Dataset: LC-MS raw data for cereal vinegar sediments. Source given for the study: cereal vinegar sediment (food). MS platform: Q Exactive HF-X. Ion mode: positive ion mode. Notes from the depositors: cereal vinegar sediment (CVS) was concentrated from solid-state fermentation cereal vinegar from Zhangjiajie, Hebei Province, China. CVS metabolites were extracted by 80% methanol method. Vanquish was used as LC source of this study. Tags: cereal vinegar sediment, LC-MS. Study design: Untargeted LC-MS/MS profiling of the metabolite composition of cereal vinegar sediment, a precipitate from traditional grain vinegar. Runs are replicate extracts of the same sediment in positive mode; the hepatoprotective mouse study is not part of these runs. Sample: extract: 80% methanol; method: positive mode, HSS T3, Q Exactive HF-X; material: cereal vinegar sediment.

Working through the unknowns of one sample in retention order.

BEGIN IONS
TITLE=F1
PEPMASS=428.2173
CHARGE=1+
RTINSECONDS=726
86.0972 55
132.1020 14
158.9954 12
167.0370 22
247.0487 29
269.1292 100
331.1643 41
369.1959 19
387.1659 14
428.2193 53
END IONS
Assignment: Low-mass fragments fit 132.1020 C6H14NO2+, 86.0972 C5H12N+. No formula scored well. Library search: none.

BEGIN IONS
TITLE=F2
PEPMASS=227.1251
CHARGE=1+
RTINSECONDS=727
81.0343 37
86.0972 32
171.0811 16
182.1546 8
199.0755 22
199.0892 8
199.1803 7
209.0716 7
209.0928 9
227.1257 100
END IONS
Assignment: No formula scored well. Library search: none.

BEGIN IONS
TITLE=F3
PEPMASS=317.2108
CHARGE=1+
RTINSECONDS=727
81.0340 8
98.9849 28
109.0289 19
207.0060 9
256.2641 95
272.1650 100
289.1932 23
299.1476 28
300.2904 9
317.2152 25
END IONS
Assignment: Low-mass fragments fit 109.0289 C6H5O2+, 81.0340 C5H5O+. No formula scored well. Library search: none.

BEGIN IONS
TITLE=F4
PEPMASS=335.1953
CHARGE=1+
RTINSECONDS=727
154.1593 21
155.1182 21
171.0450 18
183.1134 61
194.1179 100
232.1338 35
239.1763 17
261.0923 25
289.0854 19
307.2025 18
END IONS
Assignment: Mass differences fit CO to 307.2025. Low-mass fragments fit 155.1182 C8H15N2O+, 154.1593 C10H20N+. Tentative formulas, best first: C18H27N2O4+ (74% of fragment height). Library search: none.

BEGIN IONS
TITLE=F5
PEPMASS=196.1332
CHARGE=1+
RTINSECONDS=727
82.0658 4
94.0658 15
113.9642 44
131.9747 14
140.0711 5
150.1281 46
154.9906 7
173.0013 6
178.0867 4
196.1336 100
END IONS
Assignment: The ion is C11H18NO2+.

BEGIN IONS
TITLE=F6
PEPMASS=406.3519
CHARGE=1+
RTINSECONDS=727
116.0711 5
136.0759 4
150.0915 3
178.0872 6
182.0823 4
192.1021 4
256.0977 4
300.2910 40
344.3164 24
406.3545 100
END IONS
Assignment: Best ion formula, uncertain: C22H48NO5+. The call may need more than this one scan.
Chance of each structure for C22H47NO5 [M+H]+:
0.28 CCCCCCCCCCCCN(CCOCCO)CCOCCOCCO
0.72 not listed
Peak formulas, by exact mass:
116.0711: C5H10NO2+
136.0759: C8H10NO+
150.0915: C9H12NO+
300.2910: C18H38NO2+ (loss of C4H10O3)
344.3164: C20H42NO3+ (loss of C2H6O2)
406.3545: C22H48NO5+ precursor

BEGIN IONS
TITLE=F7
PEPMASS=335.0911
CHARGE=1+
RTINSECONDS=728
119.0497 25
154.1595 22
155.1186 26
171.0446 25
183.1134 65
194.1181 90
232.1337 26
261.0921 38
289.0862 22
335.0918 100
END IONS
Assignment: Mass differences fit CH2O2 to 289.0862, C2H2O3 to 261.0921. Low-mass fragments fit 155.1186 C8H15N2O+. Tentative formulas, best first: C12H19N2O7S+ (59% of fragment height). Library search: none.

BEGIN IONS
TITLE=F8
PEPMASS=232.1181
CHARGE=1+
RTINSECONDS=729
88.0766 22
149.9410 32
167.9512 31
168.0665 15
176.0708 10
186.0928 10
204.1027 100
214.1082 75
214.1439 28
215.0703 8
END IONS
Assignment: The ion is C10H18NO5+.

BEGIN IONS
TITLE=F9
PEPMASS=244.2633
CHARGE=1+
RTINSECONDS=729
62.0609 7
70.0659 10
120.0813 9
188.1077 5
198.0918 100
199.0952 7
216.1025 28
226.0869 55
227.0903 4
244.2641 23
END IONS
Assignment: Best ion formula, uncertain: C15H34NO+. Much of the strong signal is not assigned to this ion.

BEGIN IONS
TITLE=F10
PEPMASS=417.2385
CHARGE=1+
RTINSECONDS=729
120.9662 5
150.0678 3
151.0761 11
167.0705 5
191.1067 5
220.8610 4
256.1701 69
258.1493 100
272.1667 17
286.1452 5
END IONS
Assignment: Tentative formulas, best first: C23H33N2O5+ (67% of fragment height). The first would be C23H32N2O5 as [M+H]+. If C23H33N2O5+: fragment formulas: 286.1452 C17H20NO3+, 272.1667 C17H22NO2+, 258.1493 C16H20NO2+, 256.1701 C17H22NO+, 191.1067 C12H15O2+, 167.0705 C9H11O3+, 151.0761 C9H11O2+. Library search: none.

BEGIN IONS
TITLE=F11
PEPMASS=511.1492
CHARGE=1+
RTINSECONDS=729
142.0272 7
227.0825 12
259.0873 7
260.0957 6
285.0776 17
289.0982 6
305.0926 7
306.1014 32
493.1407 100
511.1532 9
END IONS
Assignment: Mass differences fit H2O to 493.1407. Tentative formulas, best first: C21H27N4O9S+ (82% of fragment height). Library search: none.

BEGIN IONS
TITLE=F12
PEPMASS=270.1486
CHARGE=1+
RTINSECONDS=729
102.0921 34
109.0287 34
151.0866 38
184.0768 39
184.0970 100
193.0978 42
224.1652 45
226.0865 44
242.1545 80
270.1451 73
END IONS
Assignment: Mass differences fit CO to 242.1545. Low-mass fragments fit 109.0287 C6H5O2+, 102.0921 C5H12NO+. No formula scored well. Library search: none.

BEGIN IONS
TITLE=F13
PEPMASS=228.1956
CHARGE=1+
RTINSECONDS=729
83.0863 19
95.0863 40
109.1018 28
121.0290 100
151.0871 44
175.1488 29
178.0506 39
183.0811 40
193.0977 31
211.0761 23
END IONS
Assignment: The ion is C13H26NO2+.

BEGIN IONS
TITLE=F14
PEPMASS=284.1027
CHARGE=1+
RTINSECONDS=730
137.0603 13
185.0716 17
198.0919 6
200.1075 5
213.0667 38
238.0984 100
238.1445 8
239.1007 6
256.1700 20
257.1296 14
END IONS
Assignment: [M+H]+ of C15H13N3O3; a weak lead is 2-(9H-pyrido[3,4-b]indole-3-carbonylamino)propanoic acid, CC(NC(=O)c1cc2c(cn1)[nH]c1ccccc12)C(=O)O or something close to it.
Chance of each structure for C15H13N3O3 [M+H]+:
0.29 2-(9H-pyrido[3,4-b]indole-3-carbonylamino)propanoic acid, CC(NC(=O)c1cc2c(cn1)[nH]c1ccccc12)C(=O)O
0.71 not listed
Peak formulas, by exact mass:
137.0603: C8H9O2+ (loss of C7H5N3O)
185.0716: C11H9N2O+ (loss of C4H5NO2)
198.0919: C13H12NO+ (loss of C2H2N2O2)
200.1075: C13H14NO+ (loss of C2N2O2)
213.0667: C12H9N2O2+ (loss of C3H5NO)
238.0984: C14H12N3O+ (loss of CH2O2)

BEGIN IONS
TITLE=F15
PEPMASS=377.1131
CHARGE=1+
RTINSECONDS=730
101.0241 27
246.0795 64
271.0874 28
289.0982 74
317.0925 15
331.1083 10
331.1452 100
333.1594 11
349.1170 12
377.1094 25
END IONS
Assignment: Mass differences fit C2H4O2 to 317.0925. Low-mass fragments fit 101.0241 C4H5O3+. No formula scored well. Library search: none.

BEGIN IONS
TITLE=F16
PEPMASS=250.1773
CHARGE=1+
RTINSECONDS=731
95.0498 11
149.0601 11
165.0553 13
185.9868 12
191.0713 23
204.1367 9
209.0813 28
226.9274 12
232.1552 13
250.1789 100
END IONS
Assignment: The ion is C13H25NNaO2+. Another ion of the same compound would help confirm this.

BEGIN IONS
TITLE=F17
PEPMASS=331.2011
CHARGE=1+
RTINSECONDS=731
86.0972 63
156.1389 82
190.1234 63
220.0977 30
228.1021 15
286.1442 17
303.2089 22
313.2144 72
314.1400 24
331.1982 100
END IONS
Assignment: Mass differences fit CO to 303.2089, C2H7N to 286.1442. Low-mass fragments fit 156.1389 C9H18NO+, 86.0972 C5H12N+. No formula scored well. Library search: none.

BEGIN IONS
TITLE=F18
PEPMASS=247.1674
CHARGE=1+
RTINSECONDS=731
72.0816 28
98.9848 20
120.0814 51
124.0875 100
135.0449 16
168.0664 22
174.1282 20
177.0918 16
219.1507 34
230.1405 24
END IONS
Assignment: Possibly a dimer of the ion at 124.0875. Low-mass fragments fit 174.1282 C12H16N+, 124.0875 C6H10N3+, 72.0816 C4H10N+. No formula scored well. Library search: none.

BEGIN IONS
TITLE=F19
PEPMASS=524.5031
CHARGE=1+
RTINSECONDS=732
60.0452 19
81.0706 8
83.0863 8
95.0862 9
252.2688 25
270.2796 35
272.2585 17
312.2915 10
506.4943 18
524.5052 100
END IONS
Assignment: Likely the lipid Cer 33:0;O3 (C33H67NO4, [M+H-H2O]+).
Peak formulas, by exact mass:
60.0452: C2H6NO+
81.0706: C6H9+
83.0863: C6H11+
95.0862: C7H11+
252.2688: C17H34N+
270.2796: C17H36NO+
312.2915: C19H38NO2+
506.4943: C33H64NO2+ (loss of H2O)
524.5052: C33H66NO3+ precursor

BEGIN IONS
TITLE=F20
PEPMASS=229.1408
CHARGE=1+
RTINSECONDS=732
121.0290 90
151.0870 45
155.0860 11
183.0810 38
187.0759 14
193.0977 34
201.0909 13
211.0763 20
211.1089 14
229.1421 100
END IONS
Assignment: No formula scored well. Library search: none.

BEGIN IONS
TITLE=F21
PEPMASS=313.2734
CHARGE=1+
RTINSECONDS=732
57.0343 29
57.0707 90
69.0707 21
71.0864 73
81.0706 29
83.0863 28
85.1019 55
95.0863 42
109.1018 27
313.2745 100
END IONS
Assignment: Likely the lipid MG 16:0 (C19H38O4, [M+H-H2O]+).
Peak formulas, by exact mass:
57.0343: C3H5O+
57.0707: C4H9+
69.0707: C5H9+
71.0864: C5H11+
81.0706: C6H9+
83.0863: C6H11+
85.1019: C6H13+
95.0863: C7H11+
109.1018: C8H13+
313.2745: C19H37O3+ precursor

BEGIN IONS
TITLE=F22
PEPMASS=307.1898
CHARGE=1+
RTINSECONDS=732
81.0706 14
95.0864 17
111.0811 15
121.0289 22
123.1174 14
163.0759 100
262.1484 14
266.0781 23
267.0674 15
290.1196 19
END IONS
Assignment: Tentatively the lipid FA 18:5;O2 (C18H26O4, [M+H]+).
Peak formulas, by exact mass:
81.0706: C6H9+
95.0864: C7H11+
111.0811: C7H11O+ (loss of C11H16O3)
121.0289: C7H5O2+ (loss of C11H22O2)
123.1174: C9H15+ (loss of C9H12O4)
163.0759: C10H11O2+ (loss of C8H16O2)

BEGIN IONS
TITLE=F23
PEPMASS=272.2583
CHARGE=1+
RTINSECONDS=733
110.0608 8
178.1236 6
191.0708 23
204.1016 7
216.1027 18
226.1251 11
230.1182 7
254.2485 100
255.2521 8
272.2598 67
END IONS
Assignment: Likely formula C16H33NO2 ([M+H]+, ion C16H34NO2+).
Peak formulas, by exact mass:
254.2485: C16H32NO+ (loss of H2O)
272.2598: C16H34NO2+ precursor

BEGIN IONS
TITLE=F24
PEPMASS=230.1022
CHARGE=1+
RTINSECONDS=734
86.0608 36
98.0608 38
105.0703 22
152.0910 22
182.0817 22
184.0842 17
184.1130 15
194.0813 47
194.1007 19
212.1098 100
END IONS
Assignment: The ion is C10H16NO5+. A better scan would help confirm this.
Peak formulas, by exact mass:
86.0608: C4H8NO+ (loss of C6H8O4)
98.0608: C5H8NO+ (loss of C5H8O4)
105.0703: C8H9+ (loss of C2H7NO5)
182.0817: C9H12NO3+ (loss of CH4O2)
194.0813: C10H12NO3+ (loss of 2 H2O)

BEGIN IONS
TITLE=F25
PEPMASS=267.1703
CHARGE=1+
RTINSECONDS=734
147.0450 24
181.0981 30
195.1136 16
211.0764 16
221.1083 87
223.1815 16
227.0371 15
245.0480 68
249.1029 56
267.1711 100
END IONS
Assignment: Best ion formula, uncertain: C14H23N2O3+.

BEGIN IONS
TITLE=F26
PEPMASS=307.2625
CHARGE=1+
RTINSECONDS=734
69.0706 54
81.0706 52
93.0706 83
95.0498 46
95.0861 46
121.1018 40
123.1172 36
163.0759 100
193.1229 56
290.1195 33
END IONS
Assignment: The ion is C20H35O2+.
Peak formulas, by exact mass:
69.0706: C5H9+
81.0706: C6H9+
93.0706: C7H9+
95.0498: C6H7O+
95.0861: C7H11+
121.1018: C9H13+ (loss of C11H22O2)
123.1172: C9H15+ (loss of C11H20O2)
193.1229: C12H17O2+ (loss of C8H18)

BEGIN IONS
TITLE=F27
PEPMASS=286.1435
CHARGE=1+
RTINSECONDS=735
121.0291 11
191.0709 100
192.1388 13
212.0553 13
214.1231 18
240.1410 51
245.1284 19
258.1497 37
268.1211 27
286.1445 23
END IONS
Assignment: Likely formula C17H19NO3 ([M+H]+, ion C17H20NO3+).
Peak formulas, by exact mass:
121.0291: C7H5O2+ (loss of C10H15NO)
191.0709: C11H11O3+ (loss of C6H9N)
214.1231: C14H16NO+ (loss of C3H4O2)
258.1497: C16H20NO2+ (loss of CO)
286.1445: C17H20NO3+ precursor

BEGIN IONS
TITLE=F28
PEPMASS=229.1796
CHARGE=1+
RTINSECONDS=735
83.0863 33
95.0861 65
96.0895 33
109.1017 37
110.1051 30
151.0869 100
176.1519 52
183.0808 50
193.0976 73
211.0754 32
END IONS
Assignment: Best ion formula, uncertain: C13H25O3+. The call may need more than this one scan.

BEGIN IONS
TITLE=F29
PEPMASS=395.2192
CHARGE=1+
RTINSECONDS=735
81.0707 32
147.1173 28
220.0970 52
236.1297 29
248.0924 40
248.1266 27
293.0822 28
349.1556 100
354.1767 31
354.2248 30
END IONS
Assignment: Best ion formula, uncertain: C20H36KO5+. Another ion of the same compound would help confirm this.

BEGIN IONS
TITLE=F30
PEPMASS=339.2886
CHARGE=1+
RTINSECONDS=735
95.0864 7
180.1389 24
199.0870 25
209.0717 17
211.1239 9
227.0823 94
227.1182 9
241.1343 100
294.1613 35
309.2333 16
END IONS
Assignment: Best ion formula, uncertain: C21H39O3+. Much of the strong signal is not assigned to this ion.
